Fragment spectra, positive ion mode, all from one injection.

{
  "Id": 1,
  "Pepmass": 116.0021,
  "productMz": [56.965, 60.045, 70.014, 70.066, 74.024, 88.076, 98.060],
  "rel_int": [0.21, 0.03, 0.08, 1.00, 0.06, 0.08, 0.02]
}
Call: Not annotated. RT 5.5 min.

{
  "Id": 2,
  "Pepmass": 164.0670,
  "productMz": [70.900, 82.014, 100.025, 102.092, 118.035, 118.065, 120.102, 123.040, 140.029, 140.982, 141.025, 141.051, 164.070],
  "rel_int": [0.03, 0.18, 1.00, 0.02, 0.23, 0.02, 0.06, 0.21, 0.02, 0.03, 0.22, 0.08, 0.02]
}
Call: Likely magnesium adduct ion: MgC6H10N3O+. Estimated probability 0.56. RT 5.4 min.

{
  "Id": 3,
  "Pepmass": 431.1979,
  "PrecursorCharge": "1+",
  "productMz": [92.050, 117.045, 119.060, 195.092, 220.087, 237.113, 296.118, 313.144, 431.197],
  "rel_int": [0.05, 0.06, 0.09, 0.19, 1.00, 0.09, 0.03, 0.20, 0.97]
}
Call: [M+H]+ of C27H22N6; best candidate, uncertain: 2-N,2-N,4-N,6-N-tetraphenyl-1,3,5-triazine-2,4,6-triamine, c1ccc(Nc2nc(Nc3ccccc3)nc(N(c3ccccc3)c3ccccc3)n2)cc1. Estimated probability 0.67. RT 5.3 min.
Chance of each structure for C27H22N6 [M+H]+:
- 2-N,2-N,4-N,6-N-tetraphenyl-1,3,5-triazine-2,4,6-triamine, c1ccc(Nc2nc(Nc3ccccc3)nc(N(c3ccccc3)c3ccccc3)n2)cc1, p=0.67
- none of these, p=0.33
Fragment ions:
- m/z 431.197 precursor
- m/z 313.144 C20H17N4+
- m/z 237.113 C14H13N4+
- m/z 220.087 C14H10N3+
- m/z 195.092 C13H11N2+
- m/z 119.060 C7H7N2+
- m/z 117.045 C7H5N2+
- m/z 92.050 C6H6N+

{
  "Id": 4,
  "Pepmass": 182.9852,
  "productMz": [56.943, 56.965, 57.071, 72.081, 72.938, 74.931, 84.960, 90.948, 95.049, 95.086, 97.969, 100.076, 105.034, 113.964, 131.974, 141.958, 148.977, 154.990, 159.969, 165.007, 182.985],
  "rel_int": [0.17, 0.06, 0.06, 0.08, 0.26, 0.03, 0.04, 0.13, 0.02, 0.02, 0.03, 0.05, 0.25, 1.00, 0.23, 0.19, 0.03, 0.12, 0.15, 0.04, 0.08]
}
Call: Likely inorganic or metal-containing ion. Estimated probability 0.80. RT 5.6 min.

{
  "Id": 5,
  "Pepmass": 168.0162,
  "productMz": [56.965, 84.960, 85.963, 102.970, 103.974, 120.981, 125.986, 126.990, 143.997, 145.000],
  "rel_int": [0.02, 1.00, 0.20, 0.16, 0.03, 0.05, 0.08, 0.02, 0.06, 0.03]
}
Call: Likely inorganic or metal-containing ion. Estimated probability 0.80. RT 5.6 min.

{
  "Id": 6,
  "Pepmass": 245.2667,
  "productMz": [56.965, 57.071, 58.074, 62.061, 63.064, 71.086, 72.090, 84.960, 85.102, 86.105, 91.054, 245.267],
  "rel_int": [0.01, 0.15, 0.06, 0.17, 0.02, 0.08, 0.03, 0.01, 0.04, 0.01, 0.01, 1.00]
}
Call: Ion C15H34NO+, likely [M+H]+ of C15H33NO; structure open. What was isolated is the M+1 isotope of that ion. Estimated probability 0.92. RT 5.3 min.

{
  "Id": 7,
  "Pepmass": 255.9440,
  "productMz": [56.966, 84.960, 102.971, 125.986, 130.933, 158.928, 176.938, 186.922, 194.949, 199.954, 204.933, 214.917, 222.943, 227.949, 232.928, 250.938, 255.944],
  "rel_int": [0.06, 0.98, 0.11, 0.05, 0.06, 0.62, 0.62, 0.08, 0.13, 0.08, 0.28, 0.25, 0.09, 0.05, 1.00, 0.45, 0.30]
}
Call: Likely inorganic or metal-containing ion. Estimated probability 0.80. RT 5.3 min.

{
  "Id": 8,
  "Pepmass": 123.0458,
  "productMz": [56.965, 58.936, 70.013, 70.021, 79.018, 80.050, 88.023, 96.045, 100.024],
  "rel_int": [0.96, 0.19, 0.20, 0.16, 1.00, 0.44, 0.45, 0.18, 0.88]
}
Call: Small ions: 79.018 C5H3O+. RT 5.4 min.

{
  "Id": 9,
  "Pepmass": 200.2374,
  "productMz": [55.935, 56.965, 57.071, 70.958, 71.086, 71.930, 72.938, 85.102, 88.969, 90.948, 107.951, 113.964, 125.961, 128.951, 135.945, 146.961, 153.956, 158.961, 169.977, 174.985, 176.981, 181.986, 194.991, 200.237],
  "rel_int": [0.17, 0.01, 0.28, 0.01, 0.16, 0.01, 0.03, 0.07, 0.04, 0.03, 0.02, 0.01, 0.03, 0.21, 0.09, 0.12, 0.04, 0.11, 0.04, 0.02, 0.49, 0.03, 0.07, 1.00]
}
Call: Tentative composition C13H30N+. The call may need more than this one scan. RT 5.3 min.

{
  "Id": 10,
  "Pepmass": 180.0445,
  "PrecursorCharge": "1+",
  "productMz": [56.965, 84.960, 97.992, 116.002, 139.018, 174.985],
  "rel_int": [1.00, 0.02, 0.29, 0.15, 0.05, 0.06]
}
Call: Likely calcium adduct ion: CaC6H10N3O+. Estimated probability 0.59. RT 5.5 min.

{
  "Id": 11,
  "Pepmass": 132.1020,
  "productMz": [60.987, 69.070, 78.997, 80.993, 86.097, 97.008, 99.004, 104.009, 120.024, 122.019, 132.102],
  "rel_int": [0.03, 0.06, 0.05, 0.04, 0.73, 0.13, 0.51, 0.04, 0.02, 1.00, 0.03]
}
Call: Composition C6H14NO2+; not identified further. Some main peaks are unassigned, so the spectrum may be mixed. RT 5.6 min.

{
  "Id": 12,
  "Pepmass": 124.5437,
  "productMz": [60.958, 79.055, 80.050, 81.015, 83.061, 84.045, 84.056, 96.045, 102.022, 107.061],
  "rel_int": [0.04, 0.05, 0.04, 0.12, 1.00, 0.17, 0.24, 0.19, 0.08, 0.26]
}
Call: No annotation. RT 5.4 min.

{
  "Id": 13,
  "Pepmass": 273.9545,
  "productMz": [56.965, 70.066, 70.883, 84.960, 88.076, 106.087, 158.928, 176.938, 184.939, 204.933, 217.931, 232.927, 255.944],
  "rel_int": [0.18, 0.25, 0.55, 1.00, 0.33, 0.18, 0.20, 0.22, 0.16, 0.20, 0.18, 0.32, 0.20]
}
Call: Likely inorganic or metal-containing ion. A better scan would help confirm this. Estimated probability 0.78. RT 5.3 min.

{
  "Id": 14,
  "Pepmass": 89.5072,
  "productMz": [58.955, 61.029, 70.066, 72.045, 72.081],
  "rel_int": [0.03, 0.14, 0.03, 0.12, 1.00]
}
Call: Unassigned. RT 5.5 min.

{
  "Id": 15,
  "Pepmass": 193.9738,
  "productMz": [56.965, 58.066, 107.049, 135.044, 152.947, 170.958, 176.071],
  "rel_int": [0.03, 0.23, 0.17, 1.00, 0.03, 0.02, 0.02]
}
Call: Unassigned. RT 5.3 min.

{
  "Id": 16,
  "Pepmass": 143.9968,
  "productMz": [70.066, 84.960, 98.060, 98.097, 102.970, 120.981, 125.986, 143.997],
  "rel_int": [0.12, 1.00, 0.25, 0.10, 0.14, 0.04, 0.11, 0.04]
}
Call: Neutral losses: H2O to 125.986. RT 5.5 min.

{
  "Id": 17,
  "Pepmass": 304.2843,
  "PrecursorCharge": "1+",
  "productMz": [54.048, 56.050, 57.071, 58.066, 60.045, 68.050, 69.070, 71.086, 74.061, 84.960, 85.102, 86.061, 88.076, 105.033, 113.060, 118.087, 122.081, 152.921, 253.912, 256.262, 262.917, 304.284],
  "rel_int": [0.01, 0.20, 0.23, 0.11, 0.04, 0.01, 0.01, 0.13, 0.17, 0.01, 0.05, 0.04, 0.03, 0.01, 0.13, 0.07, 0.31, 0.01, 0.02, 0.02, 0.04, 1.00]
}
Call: Ion C17H38NO3+, likely [M+H]+ of C17H37NO3; structure open. Likely class: Organonitrogen compounds. Estimated probability 0.83. RT 5.5 min.
Chance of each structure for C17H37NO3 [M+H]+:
- N,N-bis(2-hydroxyethyl)tridecan-1-amine oxide, CCCCCCCCCCCCC[N+]([O-])(CCO)CCO, p=0.49
- none of these, p=0.51
Fragment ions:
- m/z 304.284 precursor
- m/z 122.081 C4H12NO3+
- m/z 118.087 C5H12NO2+
- m/z 113.060 C6H9O2+
- m/z 88.076 C4H10NO+
- m/z 86.061 C4H8NO+
- m/z 85.102 C6H13+
- m/z 74.061 C3H8NO+
- m/z 71.086 C5H11+
- m/z 60.045 C2H6NO+
- m/z 58.066 C3H8N+
- m/z 57.071 C4H9+
- m/z 56.050 C3H6N+

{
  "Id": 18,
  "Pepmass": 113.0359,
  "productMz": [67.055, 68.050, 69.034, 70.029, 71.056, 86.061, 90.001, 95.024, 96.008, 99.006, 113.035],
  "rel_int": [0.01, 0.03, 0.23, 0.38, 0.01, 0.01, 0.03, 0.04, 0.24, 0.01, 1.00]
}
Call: [M+H]+ of C4H4N2O2; best candidate, uncertain: Uracil, O=c1cc[nH]c(=O)[nH]1. Estimated probability 0.52. RT 5.3 min.
Chance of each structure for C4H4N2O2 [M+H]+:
- Uracil, O=c1cc[nH]c(=O)[nH]1, p=0.52
- none of these, p=0.48
Fragment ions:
- m/z 113.035 precursor
- m/z 96.008 C4H2NO2+ (NH3 lost)
- m/z 95.024 C4H3N2O+ (H2O lost)
- m/z 70.029 C3H4NO+ (HNCO lost)

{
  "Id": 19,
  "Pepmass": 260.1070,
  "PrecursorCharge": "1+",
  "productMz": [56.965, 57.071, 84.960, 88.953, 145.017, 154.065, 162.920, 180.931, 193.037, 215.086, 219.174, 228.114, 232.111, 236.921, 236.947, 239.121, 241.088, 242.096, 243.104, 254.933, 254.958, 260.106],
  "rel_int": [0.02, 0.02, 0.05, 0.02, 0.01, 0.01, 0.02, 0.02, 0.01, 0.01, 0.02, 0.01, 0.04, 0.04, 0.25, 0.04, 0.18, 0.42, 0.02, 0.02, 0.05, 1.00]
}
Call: Ion C18H14NO+, likely [M+H]+ of C18H13NO; structure open. RT 5.5 min.

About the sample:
MS platform: Q Exactive Plus
Preparation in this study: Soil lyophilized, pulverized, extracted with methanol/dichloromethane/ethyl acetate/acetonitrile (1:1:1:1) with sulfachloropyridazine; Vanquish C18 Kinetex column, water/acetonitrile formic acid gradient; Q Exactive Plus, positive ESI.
Material: backyard soil
Setting: city: Oklahoma City
Method: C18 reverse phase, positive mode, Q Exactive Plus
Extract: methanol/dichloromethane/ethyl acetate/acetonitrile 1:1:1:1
State: OK
Data set: Universtiy of Oklahoma USA soils 2019
Tags: soil, citizen science
MassIVE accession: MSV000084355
